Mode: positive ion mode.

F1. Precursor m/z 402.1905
81.0700; 36.5 (C6H9+) | 91.0543; 89.2 (C7H7+) | 93.0700; 86.4 (C7H9+) | 95.0856; 79.6 (C7H11+) | 105.0700; 28.2 (C8H9+) | 107.0856; 35.4 (C8H11+) | 119.0493; 32.0 (C8H7O+) | 121.1013; 28.1 | 145.1012; 29.6 (C11H13+) | 157.1015; 32.2 (C12H13+) | 159.1170; 41.7 (C12H15+) | 170.0449; 43.6 (C7H8NO4+) | 173.1325; 28.4 (C13H17+) | 185.0963; 59.1 (C13H13O+) | 188.0556; 39.3 (C7H10NO5+) | 220.0970; 46.7 (C12H14NO3+ (loss of C10H14O3)) | 246.1127; 100.0 (C14H16NO3+ (loss of C8H12O3)) | 264.1232; 77.4 (C14H18NO4+ (loss of C8H10O2))
ID: Best ion formula, uncertain: C22H28NO6+. Estimated probability 0.85. It comes off at 325 s.
Ranked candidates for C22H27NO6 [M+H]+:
  Tirandalydigin, CC(C=CC(O)=C1C(=O)CNC1=O)=CC(C)C1OC2(C)OC(C=CC23CO3)C1C 20%
  none of these 80%

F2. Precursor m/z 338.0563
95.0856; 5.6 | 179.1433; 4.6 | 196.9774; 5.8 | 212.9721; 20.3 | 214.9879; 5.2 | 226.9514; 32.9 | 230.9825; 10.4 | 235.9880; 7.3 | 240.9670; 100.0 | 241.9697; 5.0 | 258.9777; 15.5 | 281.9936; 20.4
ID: Likely inorganic or metal-containing ion. Estimated probability 0.80. It comes off at 330 s.

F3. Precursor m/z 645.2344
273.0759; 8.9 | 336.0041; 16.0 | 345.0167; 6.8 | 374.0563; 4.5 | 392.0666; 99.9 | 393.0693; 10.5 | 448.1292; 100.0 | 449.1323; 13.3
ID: Best ion formula, uncertain: C33H39O13+. The selected precursor is its M+2 isotope peak. It comes off at 325 s.

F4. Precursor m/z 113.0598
67.0544; 3.1 (C5H7+ (loss of CH2O2)) | 68.0496; 3.8 | 69.0336; 61.4 (C4H5O+ (loss of C2H4O)) | 69.0700; 3.0 (C5H9+ (loss of CO2)) | 70.0288; 7.6 | 79.0543; 3.8 | 95.0492; 2.5 (C6H7O+ (loss of H2O)) | 96.0080; 4.2 | 96.0808; 6.7 | 113.0597; 100.0 (precursor)
ID: [M+H-H2O]+ of C6H10O3; best candidate, uncertain: (Hydroxyethyl)methacrylate, C=C(C)C(=O)OCCO. Estimated probability 0.67. It comes off at 330 s.
Ranked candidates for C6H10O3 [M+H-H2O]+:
  (Hydroxyethyl)methacrylate, C=C(C)C(=O)OCCO 67%
  none of these 33%

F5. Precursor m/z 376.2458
60.0447; 3.0 (C2H6NO+) | 67.0544; 3.5 (C5H7+) | 81.0700; 8.0 (C6H9+) | 95.0856; 7.5 (C7H11+) | 107.0856; 3.0 (C8H11+) | 109.1012; 5.5 (C8H13+) | 121.1012; 3.3 | 135.1169; 3.5 (C10H15+) | 181.0836; 3.0 (C8H14NaO3+ (loss of C12H21NO)) | 261.2217; 5.2 (C18H29O+ (loss of C2H6NNaO3)) | 279.2320; 13.9 (C18H31O2+ (loss of C2H4NNaO2)) | 280.2357; 4.0 | 297.2422; 9.7 (C18H33O3+ (loss of C2H2NNaO)) | 298.2451; 3.0 | 312.0326; 3.0 | 321.2426; 2.9 (C20H33O3+ (loss of H2NNaO)) | 358.0380; 12.5 | 376.2461; 100.0 (precursor)
ID: Likely formula C20H35NO4 ([M+Na]+, ion C20H35NNaO4+). This ion alone may not settle the call. Estimated probability 0.76. It comes off at 325 s.

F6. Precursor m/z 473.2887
59.0607; 53.2 | 69.0701; 46.3 (C5H9+) | 71.0492; 39.8 (C4H7O+) | 81.0700; 56.6 (C6H9+) | 95.0856; 58.7 (C7H11+) | 97.0649; 42.1 (C6H9O+) | 99.0805; 37.7 (C6H11O+) | 107.0856; 45.5 (C8H11+) | 115.0756; 42.2 (C6H11O2+) | 121.1013; 45.2 | 180.0657; 66.9 | 206.0813; 43.1 | 338.1388; 75.9 | 386.2332; 62.4 | 414.2275; 85.2 | 437.2687; 48.9 (C28H37O4+ (loss of 2 H2O)) | 455.2803; 59.0 (C28H39O5+ (loss of H2O)) | 473.2919; 100.0 (precursor)
ID: Composition C28H41O6+; not identified further. This scan alone may not settle the call. Estimated probability 0.92. It comes off at 330 s.

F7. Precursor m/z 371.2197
71.0857; 1.8 (C5H11+) | 81.0700; 2.2 (C6H9+) | 95.0856; 2.4 (C7H11+) | 105.0700; 1.7 (C8H9+) | 129.0547; 2.6 (C6H9O3+) | 138.0551; 6.4 | 147.0653; 2.0 (C6H11O4+) | 161.1328; 2.2 (C12H17+) | 163.0367; 35.3 (C7H8NaO3+) | 166.0862; 1.7 | 173.1328; 2.0 (C13H17+ (loss of C8H15NaO4)) | 180.0655; 1.6 | 210.1127; 4.4 | 227.1800; 1.7 (C17H23+ (loss of C4H9NaO4)) | 231.1721; 25.1 (C14H24NaO+ (loss of C7H8O3)) | 232.1752; 2.0 | 354.1678; 3.6 | 371.2191; 100.0 (precursor)
ID: Likely formula C21H32O4 ([M+Na]+, ion C21H32NaO4+). Estimated probability 0.82. It comes off at 333 s.
Ranked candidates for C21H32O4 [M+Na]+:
  ACTG toxin B, CC(C)=CCC=C(C)C1CCC(C)(O)C1CC1=C(O)CCC(O)C1=O 6%
  CC(C)=CCCC(C)C1(O)CCC2(C)OC3=C(CC21)C(=O)C(O)CC3 6%
  Tricycloalternarene I, CC(C)=CCCC(C)(O)C1CCC2(C)OC3=C(CC12)C(=O)C(O)CC3 4%
  none of these 84%

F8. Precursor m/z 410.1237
85.0648; 10.6 (C5H9O+) | 113.0598; 6.5 (C6H9O2+) | 157.1013; 8.9 (C12H13+) | 249.1639; 10.5 | 267.1745; 15.2 | 269.1902; 5.6 | 356.0917; 5.5 (C22H14NO4+ (loss of 3 H2O)) | 359.0789; 9.9 | 374.1023; 100.0 (C22H16NO5+ (loss of 2 H2O)) | 375.1056; 15.2 | 391.2626; 6.5 | 392.1128; 13.5 (C22H18NO6+ (loss of H2O))
ID: Likely formula C22H19NO7 ([M+H]+, ion C22H20NO7+). Estimated probability 0.82. It comes off at 331 s.

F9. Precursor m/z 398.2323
84.0444; 23.0 (C4H6NO+) | 105.0699; 24.0 (C8H9+) | 109.0649; 21.1 (C7H9O+) | 138.0551; 36.9 (C7H8NO2+) | 152.0342; 32.1 (C7H6NO3+) | 159.1169; 23.0 (C12H15+) | 161.1325; 23.6 (C12H17+) | 170.0449; 52.5 (C7H8NO4+) | 173.1326; 40.4 (C13H17+) | 188.0554; 52.3 | 192.1020; 100.0 (C11H14NO2+) | 201.1640; 22.8 (C15H21+ (loss of C9H11NO4)) | 210.1126; 30.9 (C11H16NO3+ (loss of C13H16O)) | 229.1952; 26.2 (C17H25+ (loss of C7H7NO4)) | 352.2271; 27.1 (C23H30NO2+ (loss of CH2O2)) | 370.2381; 36.2 (C23H32NO3+ (loss of CO)) | 380.2219; 26.0 (C24H30NO3+ (loss of H2O)) | 398.2347; 67.0 (precursor)
ID: Likely formula C24H31NO4 ([M+H]+, ion C24H32NO4+). Estimated probability 0.88. It comes off at 337 s.
Ranked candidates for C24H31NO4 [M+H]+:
  Altercrasin E, CC=CC1C=C2C=CC3CC(C)CCC3C2(C)C(=O)C12C(=O)NC(C(C)O)C2=O 15%
  CC=CC=CC1C=CC2CC(C)C=CC2C1(C)C(O)=C1C(=O)NC(C(C)O)C1=O (in silico) 10%
  none of these 75%

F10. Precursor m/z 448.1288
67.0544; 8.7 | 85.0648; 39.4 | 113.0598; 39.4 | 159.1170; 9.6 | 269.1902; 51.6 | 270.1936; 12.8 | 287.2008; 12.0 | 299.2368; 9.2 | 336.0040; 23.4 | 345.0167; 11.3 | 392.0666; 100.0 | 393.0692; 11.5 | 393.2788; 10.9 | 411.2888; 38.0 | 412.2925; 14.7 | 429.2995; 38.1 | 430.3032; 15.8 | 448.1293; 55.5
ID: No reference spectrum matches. Tentative formulas, best first: C18H28NO8P2+ (score 0.16, explains 55%). Losses from the precursor: C4H8 to 392.0666. By mass alone: 159.1170 C12H15+, 113.0598 C6H9O2+, 85.0648 C5H9O+, 67.0544 C5H7+. It comes off at 330 s.

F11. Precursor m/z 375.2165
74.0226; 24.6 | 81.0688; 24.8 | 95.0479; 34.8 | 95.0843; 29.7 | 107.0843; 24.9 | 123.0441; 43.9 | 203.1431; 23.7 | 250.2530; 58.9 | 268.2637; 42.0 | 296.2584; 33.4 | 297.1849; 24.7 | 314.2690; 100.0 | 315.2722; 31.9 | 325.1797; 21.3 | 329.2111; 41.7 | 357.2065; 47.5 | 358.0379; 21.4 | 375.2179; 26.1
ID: Composition C22H31O5+; not identified further. This scan alone may not settle the call. It comes off at 334 s.

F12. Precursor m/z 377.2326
81.0700; 26.6 (C6H9+) | 95.0492; 53.1 (C6H7O+) | 95.0856; 28.9 (C7H11+) | 107.0856; 24.5 (C8H11+) | 123.0441; 81.4 (C7H7O2+) | 155.0704; 36.4 (C8H11O3+) | 201.0912; 18.8 (C13H13O2+ (loss of C9H20O3)) | 205.1588; 31.3 (C14H21O+ (loss of C8H12O4)) | 223.1693; 48.3 (C14H23O2+ (loss of C8H10O3)) | 281.1903; 20.5 (C20H25O+ (loss of C2H8O4)) | 299.2003; 18.4 (C20H27O2+ (loss of C2H6O3)) | 309.1849; 37.6 (C21H25O2+ (loss of CH8O3)) | 327.1955; 37.2 (C21H27O3+ (loss of CH6O2)) | 336.1571; 87.7 | 341.2107; 22.1 (C22H29O3+ (loss of 2 H2O)) | 345.2058; 18.2 (C21H29O4+ (loss of CH4O)) | 359.2216; 45.6 (C22H31O4+ (loss of H2O)) | 377.2314; 100.0 (precursor)
ID: Likely formula C22H32O5 ([M+H]+, ion C22H33O5+). Likely class: Prenol lipids. Estimated probability 0.89. It comes off at 339 s.

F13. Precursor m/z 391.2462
57.0702; 2.3 (C4H9+) | 71.0857; 3.4 (C5H11+) | 81.0699; 1.1 (C6H9+) | 95.0856; 0.9 (C7H11+) | 107.0855; 0.9 (C8H11+) | 109.1012; 1.3 (C8H13+) | 138.0550; 1.2 | 149.0234; 20.8 (C8H5O3+) | 150.0269; 1.1 | 167.0340; 2.9 (C8H7O4+) | 182.0817; 1.0 | 279.2322; 0.9 (C18H31O2+ (loss of C3H5NaO3)) | 321.1667; 1.3 (C16H26NaO5+ (loss of C5H10)) | 336.0047; 1.2 | 344.2168; 0.8 | 345.0171; 1.0 | 391.2457; 100.0 (precursor)
ID: Best ion formula, uncertain: C21H36NaO5+. Estimated probability 0.51. It comes off at 324 s.

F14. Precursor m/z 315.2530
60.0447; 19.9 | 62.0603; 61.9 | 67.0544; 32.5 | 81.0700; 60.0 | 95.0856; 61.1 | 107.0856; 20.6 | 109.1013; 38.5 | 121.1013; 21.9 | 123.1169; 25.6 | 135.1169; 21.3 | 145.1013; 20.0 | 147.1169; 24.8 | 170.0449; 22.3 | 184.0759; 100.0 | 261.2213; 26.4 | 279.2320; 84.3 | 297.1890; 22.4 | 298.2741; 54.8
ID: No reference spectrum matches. No formula scored well. Losses from the precursor: 2 H2O to 279.2320, 3 H2O to 261.2213. By mass alone: 123.1169 C9H15+, 109.1013 C8H13+, 107.0856 C8H11+, 95.0856 C7H11+, 81.0700 C6H9+, 67.0544 C5H7+, 62.0603 C2H8NO+, 60.0447 C2H6NO+. It comes off at 332 s.

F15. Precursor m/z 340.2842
62.0603; 100.0 (C2H8NO+) | 67.0544; 6.4 (C5H7+) | 69.0701; 4.3 (C5H9+) | 81.0700; 11.9 (C6H9+) | 93.0700; 5.2 (C7H9+) | 95.0856; 12.2 (C7H11+) | 107.0856; 4.8 (C8H11+) | 109.1013; 7.2 (C8H13+) | 121.1013; 5.5 | 135.1170; 5.8 (C10H15+) | 261.2216; 4.4 (C18H29O+ (loss of C2H9NO2)) | 298.2742; 4.4 (C18H36NO2+ (loss of C2H2O)) | 322.2741; 15.0 (C20H36NO2+ (loss of H2O)) | 340.2847; 15.1 (precursor)
ID: Likely formula C20H37NO3 ([M+H]+, ion C20H38NO3+). Estimated probability 0.90. It comes off at 326 s.

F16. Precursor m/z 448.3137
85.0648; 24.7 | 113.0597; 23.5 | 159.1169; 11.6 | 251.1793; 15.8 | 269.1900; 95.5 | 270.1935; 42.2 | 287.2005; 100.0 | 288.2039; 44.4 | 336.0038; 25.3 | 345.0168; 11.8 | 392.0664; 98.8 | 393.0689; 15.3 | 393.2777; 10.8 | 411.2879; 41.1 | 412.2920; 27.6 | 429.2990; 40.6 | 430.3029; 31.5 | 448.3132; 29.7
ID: Best ion formula, uncertain: C27H43O5+. The selected precursor is its M+1 isotope peak. It comes off at 335 s.

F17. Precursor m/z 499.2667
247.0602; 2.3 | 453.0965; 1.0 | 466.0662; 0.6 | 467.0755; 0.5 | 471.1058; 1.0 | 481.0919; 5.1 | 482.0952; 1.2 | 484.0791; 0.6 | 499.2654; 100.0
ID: Best ion formula, uncertain: C27H40NaO7+. This scan alone may not settle the call. It comes off at 338 s.

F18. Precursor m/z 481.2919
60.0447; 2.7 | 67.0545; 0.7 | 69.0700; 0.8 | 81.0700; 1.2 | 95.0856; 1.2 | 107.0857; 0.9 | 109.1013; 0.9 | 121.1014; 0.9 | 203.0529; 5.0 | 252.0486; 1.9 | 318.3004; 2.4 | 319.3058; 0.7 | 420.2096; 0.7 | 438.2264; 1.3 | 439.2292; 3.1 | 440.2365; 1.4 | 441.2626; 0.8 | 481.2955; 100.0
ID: Best ion formula, uncertain: C28H42NaO5+. This ion alone may not settle the call. It comes off at 334 s.

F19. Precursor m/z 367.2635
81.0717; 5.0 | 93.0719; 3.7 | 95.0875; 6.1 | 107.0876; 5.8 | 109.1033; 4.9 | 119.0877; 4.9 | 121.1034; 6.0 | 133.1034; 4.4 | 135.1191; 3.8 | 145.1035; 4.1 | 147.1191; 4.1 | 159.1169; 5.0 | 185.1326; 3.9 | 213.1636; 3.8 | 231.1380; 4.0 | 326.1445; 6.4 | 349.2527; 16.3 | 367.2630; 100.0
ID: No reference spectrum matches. No formula scored well. Losses from the precursor: H2O to 349.2527. By mass alone: 159.1169 C12H15+. It comes off at 334 s.

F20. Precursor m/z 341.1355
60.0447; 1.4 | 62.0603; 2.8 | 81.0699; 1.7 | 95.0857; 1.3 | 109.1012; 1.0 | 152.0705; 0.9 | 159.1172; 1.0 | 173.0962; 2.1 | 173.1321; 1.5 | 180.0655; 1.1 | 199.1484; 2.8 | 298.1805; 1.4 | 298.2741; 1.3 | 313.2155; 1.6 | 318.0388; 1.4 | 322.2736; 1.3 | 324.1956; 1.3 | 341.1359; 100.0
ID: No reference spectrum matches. No formula scored well. By mass alone: 173.1321 C13H17+, 159.1172 C12H15+, 152.0705 C8H10NO2+, 109.1012 C8H13+, 95.0857 C7H11+, 81.0699 C6H9+, 62.0603 C2H8NO+, 60.0447 C2H6NO+. It comes off at 338 s.

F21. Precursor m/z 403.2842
81.0700; 72.2 (C6H9+) | 93.0700; 56.7 (C7H9+) | 95.0856; 100.0 (C7H11+) | 105.0699; 33.8 (C8H9+) | 107.0856; 69.5 (C8H11+) | 109.1013; 53.4 (C8H13+) | 119.0856; 45.7 (C9H11+) | 121.1013; 79.9 | 133.1013; 41.5 (C10H13+) | 135.1170; 54.0 (C10H15+) | 145.1012; 31.2 (C11H13+) | 147.1169; 42.4 (C11H15+) | 149.1326; 34.8 (C11H17+) | 159.1169; 38.7 (C12H15+) | 161.1326; 36.5 (C12H17+) | 367.2632; 60.4 (C25H35O2+ (loss of 2 H2O)) | 385.2738; 61.2 (C25H37O3+ (loss of H2O)) | 403.2848; 50.6 (precursor)
ID: [M+H]+ of C25H38O4; best candidate, uncertain: terpestacin, CC1=CCC2(C)C(=O)C(O)=C(C(C)CO)C2CC=C(C)C(O)CCC(C)=CCC1. Estimated probability 0.51. It comes off at 333 s.
Ranked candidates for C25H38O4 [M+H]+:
  terpestacin, CC1=CCC2(C)C(=O)C(O)=C(C(C)CO)C2CC=C(C)C(O)CCC(C)=CCC1 51%
  none of these 49%

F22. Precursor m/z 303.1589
69.0700; 11.4 (C5H9+) | 81.0700; 5.9 (C6H9+) | 93.0700; 5.6 (C7H9+) | 95.0856; 5.2 (C7H11+) | 107.0856; 4.0 (C8H11+ (loss of C10H12O4)) | 109.1013; 4.2 (C8H13+ (loss of C10H10O4)) | 113.0598; 11.9 (C6H9O2+ (loss of C12H14O2)) | 133.1013; 5.1 (C10H13+ (loss of C8H10O4)) | 135.1169; 5.4 (C10H15+ (loss of C8H8O4)) | 163.1118; 8.9 (C11H15O+ (loss of C7H8O3)) | 181.0497; 19.7 (C9H9O4+ (loss of C9H14)) | 221.1190; 5.0 | 225.1277; 3.8 (C16H17O+ (loss of C2H6O3)) | 230.1248; 3.7 | 248.1044; 25.1 (C14H16O4+•) | 267.1745; 4.0 | 285.1847; 7.9 | 303.1594; 100.0 (precursor)
ID: Likely formula C18H22O4 ([M+H]+, ion C18H23O4+). Estimated probability 0.81. It comes off at 333 s.
Ranked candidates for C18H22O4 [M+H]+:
  prosolanapyrone III, CC=CC=CCCCCC=Cc1cc(OC)c(C=O)c(=O)o1 33%
  Solanapyrone A, COc1cc(C2C(C)C=CC3CCCCC32)oc(=O)c1C=O 17%
  none of these 50%

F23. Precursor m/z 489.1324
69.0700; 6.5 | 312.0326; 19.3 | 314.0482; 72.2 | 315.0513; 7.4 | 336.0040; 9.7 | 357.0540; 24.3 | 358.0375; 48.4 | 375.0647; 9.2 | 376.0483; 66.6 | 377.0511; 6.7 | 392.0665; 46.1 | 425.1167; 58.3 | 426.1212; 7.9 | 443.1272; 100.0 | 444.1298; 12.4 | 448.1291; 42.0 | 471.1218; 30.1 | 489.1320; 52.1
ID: Reads as iron adduct ion (FeC16H35NO10S+). Estimated probability 0.52. It comes off at 334 s.

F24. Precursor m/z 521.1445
151.0391; 6.4 (C8H7O3+) | 190.0626; 15.8 (C11H10O3+•) | 191.0703; 9.5 (C11H11O3+) | 217.0497; 37.0 (C12H9O4+) | 232.0733; 33.5 (C13H12O4+•) | 233.0810; 100.0 (C13H13O4+) | 234.0845; 6.8 | 272.0682; 14.1 (C15H12O5+•) | 315.0502; 4.6 (C16H11O7+) | 461.1235; 16.2 (C26H21O8+ (loss of C2H4O2)) | 503.1354; 20.4 (C28H23O9+ (loss of H2O))
ID: Likely formula C28H24O10 ([M+H]+, ion C28H25O10+). Estimated probability 0.87. It comes off at 327 s.

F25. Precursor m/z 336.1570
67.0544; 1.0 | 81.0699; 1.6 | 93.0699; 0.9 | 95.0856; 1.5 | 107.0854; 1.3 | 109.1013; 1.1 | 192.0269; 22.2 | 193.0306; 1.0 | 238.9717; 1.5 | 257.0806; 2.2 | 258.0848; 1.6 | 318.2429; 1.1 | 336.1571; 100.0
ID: Composition C19H23NNaO3+; not identified further. This ion alone may not settle the call. It comes off at 337 s.

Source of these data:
Source: Alternaria
Mass spectrometer: Q Exactive
Sample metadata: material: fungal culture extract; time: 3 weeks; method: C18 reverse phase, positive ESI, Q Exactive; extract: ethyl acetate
Project: Chemical and Genetic Fungal Diversity
